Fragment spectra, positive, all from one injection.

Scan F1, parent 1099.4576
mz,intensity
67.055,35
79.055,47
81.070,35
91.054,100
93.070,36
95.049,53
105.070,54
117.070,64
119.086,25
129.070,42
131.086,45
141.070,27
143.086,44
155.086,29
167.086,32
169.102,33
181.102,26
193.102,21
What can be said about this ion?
By mass alone: 169.102 C13H13+, 155.086 C12H11+, 143.086 C11H11+, 141.070 C11H9+, 131.086 C10H11+, 129.070 C10H9+, 119.086 C9H11+, 117.070 C9H9+, 105.070 C8H9+, 95.049 C6H7O+, 93.070 C7H9+, 91.054 C7H7+, 81.070 C6H9+, 79.055 C6H7+, 67.055 C5H7+. No formula scored well. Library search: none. Retention 5.9 min.

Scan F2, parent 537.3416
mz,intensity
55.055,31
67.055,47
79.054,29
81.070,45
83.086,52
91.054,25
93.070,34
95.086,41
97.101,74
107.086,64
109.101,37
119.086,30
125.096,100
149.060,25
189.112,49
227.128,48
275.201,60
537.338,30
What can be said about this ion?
Formula candidates: C30H49O8+ (100% of fragment height). If C30H49O8+: assigned ions: 275.201 C18H27O2+, 227.128 C12H19O4+, 189.112 C9H17O4+, 149.060 C9H9O2+, 119.086 C9H11+, 109.101 C8H13+, 107.086 C8H11+, 97.101 C7H13+, 95.086 C7H11+, 93.070 C7H9+, 91.054 C7H7+, 83.086 C6H11+, 81.070 C6H9+, 79.054 C6H7+, 67.055 C5H7+, 55.055 C4H7+. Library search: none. Retention 5.8 min.

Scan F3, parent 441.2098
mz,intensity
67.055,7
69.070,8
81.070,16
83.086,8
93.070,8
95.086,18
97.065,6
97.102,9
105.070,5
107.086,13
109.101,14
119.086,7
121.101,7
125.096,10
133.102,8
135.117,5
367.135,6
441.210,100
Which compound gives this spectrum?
By mass alone: 135.117 C10H15+, 119.086 C9H11+, 109.101 C8H13+, 107.086 C8H11+, 105.070 C8H9+, 97.102 C7H13+, 97.065 C6H9O+, 95.086 C7H11+, 93.070 C7H9+, 83.086 C6H11+, 81.070 C6H9+, 69.070 C5H9+, 67.055 C5H7+. Formula candidates: C26H33O4S+ (100% of fragment height); C20H34NaO9+ (100% of fragment height); C22H33O9+ (96% of fragment height). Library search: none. Retention 5.9 min.

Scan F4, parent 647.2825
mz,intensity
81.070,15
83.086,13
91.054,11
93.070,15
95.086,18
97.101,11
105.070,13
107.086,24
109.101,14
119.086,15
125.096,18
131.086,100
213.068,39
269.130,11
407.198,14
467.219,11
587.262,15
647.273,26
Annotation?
Precursor loses C2H4O2 to 587.262, C6H12O6 to 467.219. Formula candidates: C30H48O13P+ (96% of fragment height); C35H44NaO10+ (96% of fragment height). The first would be C30H47O13P as [M+H]+. If C30H48O13P+: fragments: 587.262 C28H44O11P+, 467.219 C24H36O7P+, 407.198 C22H32O5P+, 269.130 C14H22O3P+, 213.068 C10H14O3P+, 131.086 C10H11+, 119.086 C9H11+, 109.101 C8H13+, 107.086 C8H11+, 105.070 C8H9+, 97.101 C7H13+, 95.086 C7H11+, 93.070 C7H9+, 91.054 C7H7+, 83.086 C6H11+, 81.070 C6H9+. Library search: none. Retention 5.8 min.

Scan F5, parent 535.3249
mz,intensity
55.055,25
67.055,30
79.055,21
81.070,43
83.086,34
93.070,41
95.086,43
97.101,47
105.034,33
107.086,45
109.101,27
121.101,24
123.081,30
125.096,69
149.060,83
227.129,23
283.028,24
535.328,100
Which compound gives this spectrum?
By mass alone: 109.101 C8H13+, 107.086 C8H11+, 97.101 C7H13+, 95.086 C7H11+, 93.070 C7H9+, 83.086 C6H11+, 81.070 C6H9+, 79.055 C6H7+, 67.055 C5H7+, 55.055 C4H7+. No formula scored well. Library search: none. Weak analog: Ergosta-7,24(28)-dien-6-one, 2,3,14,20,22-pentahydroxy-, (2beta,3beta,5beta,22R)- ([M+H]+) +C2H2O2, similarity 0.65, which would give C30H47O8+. Retention 5.9 min.

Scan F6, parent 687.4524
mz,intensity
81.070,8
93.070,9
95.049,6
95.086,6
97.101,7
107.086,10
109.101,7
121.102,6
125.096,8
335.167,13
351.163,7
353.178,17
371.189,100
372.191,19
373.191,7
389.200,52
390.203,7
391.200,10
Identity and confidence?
Tentative composition C33H67O14+. This ion alone may not settle the call. Retention 5.9 min.

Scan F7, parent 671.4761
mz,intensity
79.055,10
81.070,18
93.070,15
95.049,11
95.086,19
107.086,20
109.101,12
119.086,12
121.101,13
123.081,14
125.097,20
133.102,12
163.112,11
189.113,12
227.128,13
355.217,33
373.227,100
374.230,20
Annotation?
By mass alone: 163.112 C11H15O+, 119.086 C9H11+, 109.101 C8H13+, 107.086 C8H11+, 95.086 C7H11+, 95.049 C6H7O+, 93.070 C7H9+, 81.070 C6H9+, 79.055 C6H7+. Formula candidates: C36H68N2O7P+ (100% of fragment height). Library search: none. Retention 5.9 min.

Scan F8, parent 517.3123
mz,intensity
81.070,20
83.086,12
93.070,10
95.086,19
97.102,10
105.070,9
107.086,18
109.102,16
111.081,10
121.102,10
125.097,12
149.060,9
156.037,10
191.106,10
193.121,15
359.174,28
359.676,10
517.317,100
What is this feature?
By mass alone: 111.081 C7H11O+, 109.102 C8H13+, 107.086 C8H11+, 105.070 C8H9+, 97.102 C7H13+, 95.086 C7H11+, 93.070 C7H9+, 83.086 C6H11+, 81.070 C6H9+. No formula scored well. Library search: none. Retention 5.8 min.

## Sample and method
Acquired on: Q Exactive
Run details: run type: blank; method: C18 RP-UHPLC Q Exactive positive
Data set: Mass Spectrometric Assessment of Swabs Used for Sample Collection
Keywords: Swab, metabolomics, GNPS, feces
Accession: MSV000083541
